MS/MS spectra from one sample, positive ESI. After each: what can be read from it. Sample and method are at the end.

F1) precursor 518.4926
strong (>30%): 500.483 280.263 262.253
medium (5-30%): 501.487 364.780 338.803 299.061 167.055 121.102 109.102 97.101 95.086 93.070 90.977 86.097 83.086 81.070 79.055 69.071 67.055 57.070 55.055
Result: Composition C34H64NO2+; not identified further. Eluted at 4007 s.

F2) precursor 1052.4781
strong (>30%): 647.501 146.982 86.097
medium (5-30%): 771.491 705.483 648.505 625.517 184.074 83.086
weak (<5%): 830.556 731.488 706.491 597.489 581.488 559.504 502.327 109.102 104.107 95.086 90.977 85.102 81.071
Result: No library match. Formula: undetermined. Low-mass fragments fit 86.097 C5H12N+, 83.086 C6H11+. Eluted at 4031 s.

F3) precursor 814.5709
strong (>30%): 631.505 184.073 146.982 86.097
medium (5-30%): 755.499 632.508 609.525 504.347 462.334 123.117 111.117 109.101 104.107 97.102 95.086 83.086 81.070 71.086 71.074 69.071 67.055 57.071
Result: Tentative composition C46H82NNaO7P+. Another ion of the same compound would help confirm this. Eluted at 4045 s.
Fragment ions: m/z 755.499 C43H73NaO7P+ loss of C3H9N; m/z 631.505 C34H73NaO6P+; m/z 462.334 C22H50NNaO5P+; m/z 146.982 C2H5NaO4P+; m/z 123.117 C9H15+; m/z 111.117 C8H15+; m/z 109.101 C8H13+; m/z 104.107 C5H14NO+; m/z 97.102 C7H13+; m/z 95.086 C7H11+; m/z 86.097 C5H12N+; m/z 83.086 C6H11+; m/z 81.070 C6H9+; m/z 71.086 C5H11+; m/z 69.071 C5H9+; m/z 67.055 C5H7+; m/z 57.071 C4H9+

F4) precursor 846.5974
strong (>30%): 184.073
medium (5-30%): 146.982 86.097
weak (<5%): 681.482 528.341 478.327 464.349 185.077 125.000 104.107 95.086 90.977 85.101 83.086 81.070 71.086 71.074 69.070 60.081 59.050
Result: Likely formula C49H84NO8P ([M+H]+, ion C49H85NO8P+). Eluted at 4078 s.
Fragment ions: m/z 184.073 C5H15NO4P+; m/z 104.107 C5H14NO+; m/z 86.097 C5H12N+; m/z 59.050 C3H7O+

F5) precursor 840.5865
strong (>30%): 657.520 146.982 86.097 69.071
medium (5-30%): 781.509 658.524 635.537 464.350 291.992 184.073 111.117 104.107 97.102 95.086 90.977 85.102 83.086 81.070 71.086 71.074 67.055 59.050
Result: Likely the lipid PC O-40:7 (C48H84NO7P, [M+Na]+). Eluted at 4091 s.
Fragment ions: m/z 146.982 C2H5NaO4P+; m/z 111.117 C8H15+; m/z 104.107 C5H14NO+; m/z 97.102 C7H13+; m/z 95.086 C7H11+; m/z 86.097 C5H12N+; m/z 85.102 C6H13+; m/z 83.086 C6H11+; m/z 81.070 C6H9+; m/z 71.086 C5H11+; m/z 69.071 C5H9+; m/z 67.055 C5H7+; m/z 59.050 C3H7O+

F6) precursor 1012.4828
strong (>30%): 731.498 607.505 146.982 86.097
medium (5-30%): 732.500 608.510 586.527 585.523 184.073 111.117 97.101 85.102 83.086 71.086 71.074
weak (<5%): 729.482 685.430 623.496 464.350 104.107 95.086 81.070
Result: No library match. Formula: undetermined. Low-mass fragments fit 111.117 C8H15+, 97.101 C7H13+, 86.097 C5H12N+, 85.102 C6H13+, 83.086 C6H11+, 71.086 C5H11+. Eluted at 4098 s.

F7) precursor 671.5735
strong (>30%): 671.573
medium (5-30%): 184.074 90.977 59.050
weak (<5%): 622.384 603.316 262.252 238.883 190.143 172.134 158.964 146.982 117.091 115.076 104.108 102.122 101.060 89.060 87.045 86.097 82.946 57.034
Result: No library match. Formula: undetermined. Low-mass fragments fit 172.134 C9H18NO2+, 117.091 C6H13O2+, 115.076 C6H11O2+, 104.108 C5H14NO+, 101.060 C5H9O2+, 89.060 C4H9O2+, 87.045 C4H7O2+, 86.097 C5H12N+, 59.050 C3H7O+. Eluted at 4114 s.

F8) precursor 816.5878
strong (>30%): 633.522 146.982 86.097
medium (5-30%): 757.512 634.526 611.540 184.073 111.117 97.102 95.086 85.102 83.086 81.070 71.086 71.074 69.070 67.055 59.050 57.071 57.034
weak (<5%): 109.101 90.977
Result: Tentative composition C46H84NNaO7P+. Another ion of the same compound would help confirm this. Eluted at 4197 s.
Fragment ions: m/z 611.540 C39H72NaO3+; m/z 146.982 C2H5NaO4P+; m/z 111.117 C8H15+; m/z 109.101 C8H13+; m/z 97.102 C7H13+; m/z 95.086 C7H11+; m/z 86.097 C5H12N+; m/z 85.102 C6H13+; m/z 83.086 C6H11+; m/z 81.070 C6H9+; m/z 71.086 C5H11+; m/z 69.070 C5H9+; m/z 67.055 C5H7+; m/z 59.050 C3H7O+; m/z 57.071 C4H9+; m/z 57.034 C3H5O+

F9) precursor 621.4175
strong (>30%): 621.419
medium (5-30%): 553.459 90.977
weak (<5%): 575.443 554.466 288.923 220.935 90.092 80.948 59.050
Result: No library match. Formula: undetermined. Low-mass fragments fit 90.092 C4H12NO+, 59.050 C3H7O+. Eluted at 4229 s.

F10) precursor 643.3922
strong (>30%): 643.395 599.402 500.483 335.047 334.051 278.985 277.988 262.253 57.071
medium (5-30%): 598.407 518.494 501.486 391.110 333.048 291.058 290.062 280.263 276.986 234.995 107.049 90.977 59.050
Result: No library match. Formula: undetermined. Low-mass fragments fit 107.049 C7H7O+. Eluted at 4233 s.

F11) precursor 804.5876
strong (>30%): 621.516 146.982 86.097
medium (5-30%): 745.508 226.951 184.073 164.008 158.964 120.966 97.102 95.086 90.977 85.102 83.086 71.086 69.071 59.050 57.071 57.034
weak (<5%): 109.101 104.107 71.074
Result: Tentative composition C45H84NNaO7P+. Another ion of the same compound would help confirm this. Eluted at 4250 s.
Fragment ions: m/z 164.008 C2H8NNaO4P+; m/z 146.982 C2H5NaO4P+; m/z 109.101 C8H13+; m/z 104.107 C5H14NO+; m/z 97.102 C7H13+; m/z 95.086 C7H11+; m/z 86.097 C5H12N+; m/z 85.102 C6H13+; m/z 83.086 C6H11+; m/z 71.086 C5H11+; m/z 69.071 C5H9+; m/z 59.050 C3H7O+; m/z 57.071 C4H9+; m/z 57.034 C3H5O+

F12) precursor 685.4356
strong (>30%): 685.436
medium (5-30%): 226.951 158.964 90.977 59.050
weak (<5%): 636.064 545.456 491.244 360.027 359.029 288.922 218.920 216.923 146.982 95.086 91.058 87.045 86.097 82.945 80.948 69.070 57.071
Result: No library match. Formula: undetermined. Low-mass fragments fit 95.086 C7H11+, 87.045 C4H7O2+, 86.097 C5H12N+, 69.070 C5H9+, 59.050 C3H7O+, 57.071 C4H9+. Eluted at 4255 s.

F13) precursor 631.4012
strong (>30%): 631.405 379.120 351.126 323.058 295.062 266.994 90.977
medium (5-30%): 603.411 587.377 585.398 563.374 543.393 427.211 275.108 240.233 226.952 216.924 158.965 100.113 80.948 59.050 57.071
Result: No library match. Formula: undetermined. Mass differences fit CH2O2 to 585.398. Low-mass fragments fit 100.113 C6H14N+, 59.050 C3H7O+. Eluted at 4294 s.

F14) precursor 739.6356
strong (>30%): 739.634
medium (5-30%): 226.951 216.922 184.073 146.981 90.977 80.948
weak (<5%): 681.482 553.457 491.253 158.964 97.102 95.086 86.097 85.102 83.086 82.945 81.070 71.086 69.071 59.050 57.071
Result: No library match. Formula: undetermined. Low-mass fragments fit 97.102 C7H13+, 95.086 C7H11+, 86.097 C5H12N+, 83.086 C6H11+, 81.070 C6H9+, 71.086 C5H11+, 69.071 C5H9+, 59.050 C3H7O+, 57.071 C4H9+. Eluted at 4306 s.

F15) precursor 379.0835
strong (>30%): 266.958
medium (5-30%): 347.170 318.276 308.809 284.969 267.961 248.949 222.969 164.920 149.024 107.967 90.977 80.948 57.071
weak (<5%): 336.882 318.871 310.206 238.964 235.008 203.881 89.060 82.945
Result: Likely iron adduct ion: FeC9H27N2O8S+. Eluted at 4310 s.

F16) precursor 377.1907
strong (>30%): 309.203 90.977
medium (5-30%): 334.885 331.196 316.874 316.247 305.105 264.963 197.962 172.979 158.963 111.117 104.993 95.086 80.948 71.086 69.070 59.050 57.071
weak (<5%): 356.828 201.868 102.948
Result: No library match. Formula: undetermined. Low-mass fragments fit 111.117 C8H15+, 95.086 C7H11+, 71.086 C5H11+, 69.070 C5H9+, 59.050 C3H7O+, 57.071 C4H9+. Eluted at 4317 s.

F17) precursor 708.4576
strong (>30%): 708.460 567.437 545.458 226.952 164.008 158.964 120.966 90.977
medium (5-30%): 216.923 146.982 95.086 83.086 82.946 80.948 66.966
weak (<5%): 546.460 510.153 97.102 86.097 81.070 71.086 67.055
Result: Likely formula C37H68NO8P ([M+Na]+, ion C37H68NNaO8P+). Eluted at 4322 s.

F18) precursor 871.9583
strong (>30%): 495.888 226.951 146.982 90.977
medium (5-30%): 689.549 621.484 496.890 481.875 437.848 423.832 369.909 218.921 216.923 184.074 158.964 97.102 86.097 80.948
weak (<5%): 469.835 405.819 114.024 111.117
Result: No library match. Formula: undetermined. Low-mass fragments fit 97.102 C7H13+, 86.097 C5H12N+. Eluted at 4335 s.

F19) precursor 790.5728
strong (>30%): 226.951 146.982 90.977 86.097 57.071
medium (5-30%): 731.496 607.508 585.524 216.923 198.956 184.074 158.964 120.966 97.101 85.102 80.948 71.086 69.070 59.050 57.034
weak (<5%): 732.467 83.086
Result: Tentative composition C44H82NNaO7P+. Another ion of the same compound would help confirm this. Eluted at 4336 s.
Fragment ions: m/z 585.524 C37H70NaO3+; m/z 146.982 C2H5NaO4P+; m/z 97.101 C7H13+; m/z 86.097 C5H12N+; m/z 85.102 C6H13+; m/z 83.086 C6H11+; m/z 71.086 C5H11+; m/z 69.070 C5H9+; m/z 59.050 C3H7O+; m/z 57.071 C4H9+; m/z 57.034 C3H5O+

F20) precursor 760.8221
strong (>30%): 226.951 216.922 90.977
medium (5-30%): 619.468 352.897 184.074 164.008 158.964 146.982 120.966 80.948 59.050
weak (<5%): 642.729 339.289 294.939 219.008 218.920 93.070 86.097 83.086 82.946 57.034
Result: Likely salt cluster ion: C10H10O20ClNa12+. Eluted at 4349 s.

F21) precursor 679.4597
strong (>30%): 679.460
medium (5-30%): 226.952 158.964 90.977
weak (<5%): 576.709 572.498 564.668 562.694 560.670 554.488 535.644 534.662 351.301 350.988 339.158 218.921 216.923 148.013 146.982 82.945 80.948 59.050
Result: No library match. Formula: undetermined. Low-mass fragments fit 59.050 C3H7O+. Eluted at 4362 s.

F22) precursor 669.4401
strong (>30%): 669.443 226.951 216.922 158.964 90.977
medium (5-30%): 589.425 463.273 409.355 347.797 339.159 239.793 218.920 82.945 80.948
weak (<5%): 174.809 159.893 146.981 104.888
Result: Composition C42H63NaO3P+; not identified further. Another ion of the same compound would help confirm this. Much of the strong signal is not assigned to this ion. Eluted at 4362 s.

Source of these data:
Species: Bathymodiolus childressi
Instrument: Q Exactive
Preparation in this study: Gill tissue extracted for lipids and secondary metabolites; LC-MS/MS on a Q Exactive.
Material: gill tissue
Study: Bathymodiolus comp
Repository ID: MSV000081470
